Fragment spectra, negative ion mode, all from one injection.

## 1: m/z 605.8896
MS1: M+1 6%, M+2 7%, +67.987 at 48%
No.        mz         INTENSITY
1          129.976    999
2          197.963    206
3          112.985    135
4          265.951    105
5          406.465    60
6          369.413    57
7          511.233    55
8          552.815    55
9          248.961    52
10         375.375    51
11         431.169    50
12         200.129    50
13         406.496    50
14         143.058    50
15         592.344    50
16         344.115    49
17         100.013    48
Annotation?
Reads as inorganic or metal-containing ion. Estimated probability 0.80. It comes off at 1039 s. Collision energy 30.

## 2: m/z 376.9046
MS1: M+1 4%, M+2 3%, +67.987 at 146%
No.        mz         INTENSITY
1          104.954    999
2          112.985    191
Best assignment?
Reads as inorganic or metal-containing ion. Estimated probability 0.80. It comes off at 1039 s. Collision energy 30.

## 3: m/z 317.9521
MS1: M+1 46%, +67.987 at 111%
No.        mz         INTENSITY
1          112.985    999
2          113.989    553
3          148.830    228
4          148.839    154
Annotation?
Reads as inorganic or metal-containing ion. Estimated probability 0.80. It comes off at 1036 s. Collision energy 30.

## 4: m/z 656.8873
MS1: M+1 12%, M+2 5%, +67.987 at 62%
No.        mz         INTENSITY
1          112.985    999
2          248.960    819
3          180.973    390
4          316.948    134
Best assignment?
Reads as inorganic or metal-containing ion. Estimated probability 0.80. It comes off at 1038 s. Collision energy 30.

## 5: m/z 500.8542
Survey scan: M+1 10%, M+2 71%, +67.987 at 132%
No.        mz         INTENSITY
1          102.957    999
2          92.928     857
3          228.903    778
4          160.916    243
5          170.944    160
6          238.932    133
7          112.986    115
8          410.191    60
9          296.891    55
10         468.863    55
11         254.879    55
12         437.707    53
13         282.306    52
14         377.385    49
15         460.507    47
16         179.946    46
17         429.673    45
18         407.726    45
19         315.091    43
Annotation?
Reads as inorganic or metal-containing ion. Estimated probability 0.80. It comes off at 1037 s. Collision energy 30.

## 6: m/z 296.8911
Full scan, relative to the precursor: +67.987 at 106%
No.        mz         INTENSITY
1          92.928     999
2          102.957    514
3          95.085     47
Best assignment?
Likely salt cluster ion: C3H3O6Cl2Na4-. Estimated probability 0.94. It comes off at 1037 s. Collision energy 30.

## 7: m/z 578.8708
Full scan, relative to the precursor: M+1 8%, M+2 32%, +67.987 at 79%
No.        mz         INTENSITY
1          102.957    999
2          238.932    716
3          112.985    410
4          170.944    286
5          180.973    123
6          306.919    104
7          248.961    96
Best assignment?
Reads as inorganic or metal-containing ion. Estimated probability 0.80. It comes off at 1038 s. Collision energy 30.

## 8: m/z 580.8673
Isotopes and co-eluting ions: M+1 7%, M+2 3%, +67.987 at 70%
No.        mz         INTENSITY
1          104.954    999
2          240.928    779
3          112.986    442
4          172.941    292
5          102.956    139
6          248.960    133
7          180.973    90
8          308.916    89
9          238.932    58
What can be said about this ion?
Reads as inorganic or metal-containing ion. Estimated probability 0.80. It comes off at 1039 s. Collision energy 30.

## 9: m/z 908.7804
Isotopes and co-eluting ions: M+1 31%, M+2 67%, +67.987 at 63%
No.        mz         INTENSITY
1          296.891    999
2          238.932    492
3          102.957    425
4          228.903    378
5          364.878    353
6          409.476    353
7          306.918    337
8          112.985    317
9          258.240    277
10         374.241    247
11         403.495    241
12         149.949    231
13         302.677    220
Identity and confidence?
Likely salt cluster ion: C12H12O24Cl2Na13-. Estimated probability 0.83. It comes off at 1037 s. Collision energy 30.

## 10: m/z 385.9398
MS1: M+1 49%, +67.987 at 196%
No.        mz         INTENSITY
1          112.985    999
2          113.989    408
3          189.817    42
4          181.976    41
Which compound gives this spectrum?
Reads as inorganic or metal-containing ion. Estimated probability 0.80. It comes off at 1036 s. Collision energy 30.

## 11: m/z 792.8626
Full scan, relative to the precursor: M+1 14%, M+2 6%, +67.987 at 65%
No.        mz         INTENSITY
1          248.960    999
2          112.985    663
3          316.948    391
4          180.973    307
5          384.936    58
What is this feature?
Likely salt cluster ion: C12H8O20F6Na9-. Estimated probability 0.64. It comes off at 1037 s. Collision energy 30.

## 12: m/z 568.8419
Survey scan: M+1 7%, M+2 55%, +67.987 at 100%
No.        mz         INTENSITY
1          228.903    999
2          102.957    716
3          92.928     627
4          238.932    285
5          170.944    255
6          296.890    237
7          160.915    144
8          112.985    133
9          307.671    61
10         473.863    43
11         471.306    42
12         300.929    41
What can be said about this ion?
Reads as inorganic or metal-containing ion. Estimated probability 0.80. It comes off at 1039 s. Collision energy 30.

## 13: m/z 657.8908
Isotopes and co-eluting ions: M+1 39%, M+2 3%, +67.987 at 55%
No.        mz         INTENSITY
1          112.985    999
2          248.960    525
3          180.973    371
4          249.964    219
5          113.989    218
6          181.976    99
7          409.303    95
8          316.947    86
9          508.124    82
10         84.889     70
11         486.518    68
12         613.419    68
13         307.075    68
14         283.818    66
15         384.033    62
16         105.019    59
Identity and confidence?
Reads as inorganic or metal-containing ion. Estimated probability 0.80. It comes off at 1039 s. Collision energy 30.

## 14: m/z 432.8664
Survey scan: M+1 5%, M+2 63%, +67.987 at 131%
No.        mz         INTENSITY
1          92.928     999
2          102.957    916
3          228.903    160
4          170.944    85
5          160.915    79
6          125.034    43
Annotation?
Reads as inorganic or metal-containing ion. Estimated probability 0.80. It comes off at 1035 s. Collision energy 30.

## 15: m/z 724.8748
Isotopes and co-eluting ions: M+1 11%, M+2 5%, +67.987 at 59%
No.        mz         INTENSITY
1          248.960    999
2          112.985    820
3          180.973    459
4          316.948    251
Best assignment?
Likely salt cluster ion: C11H7O18F6Na8-. Estimated probability 0.87. It comes off at 1038 s. Collision energy 30.

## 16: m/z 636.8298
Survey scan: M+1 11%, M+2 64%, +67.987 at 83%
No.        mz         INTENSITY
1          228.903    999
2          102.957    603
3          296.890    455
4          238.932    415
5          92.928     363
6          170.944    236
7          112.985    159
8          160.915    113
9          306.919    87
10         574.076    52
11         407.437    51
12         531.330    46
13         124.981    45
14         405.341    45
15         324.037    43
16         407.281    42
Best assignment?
Reads as inorganic or metal-containing ion. Estimated probability 0.80. It comes off at 1037 s. Collision energy 30.

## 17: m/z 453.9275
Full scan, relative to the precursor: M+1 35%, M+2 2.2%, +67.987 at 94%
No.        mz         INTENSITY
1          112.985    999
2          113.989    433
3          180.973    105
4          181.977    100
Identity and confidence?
Reads as inorganic or metal-containing ion. Estimated probability 0.80. It comes off at 1037 s. Collision energy 30.

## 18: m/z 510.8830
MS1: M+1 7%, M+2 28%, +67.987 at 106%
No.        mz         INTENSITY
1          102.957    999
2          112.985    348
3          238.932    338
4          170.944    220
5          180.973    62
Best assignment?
Reads as inorganic or metal-containing ion. Estimated probability 0.80. It comes off at 1037 s. Collision energy 30.

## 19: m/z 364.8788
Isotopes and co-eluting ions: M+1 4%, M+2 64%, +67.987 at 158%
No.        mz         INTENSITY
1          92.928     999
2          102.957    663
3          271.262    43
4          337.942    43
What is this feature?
Reads as inorganic or metal-containing ion. Estimated probability 0.65. It comes off at 1038 s. Collision energy 30.

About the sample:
Source: Helicoverpa armigera
MS platform: Thermo Fusion Tribrid Orbitrap
Treatment: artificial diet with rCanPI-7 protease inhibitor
Material: whole larvae
Medium: artificial diet
Method: negative mode
Time: late response (48 h)
Sample metadata: sample source: Late
Dataset: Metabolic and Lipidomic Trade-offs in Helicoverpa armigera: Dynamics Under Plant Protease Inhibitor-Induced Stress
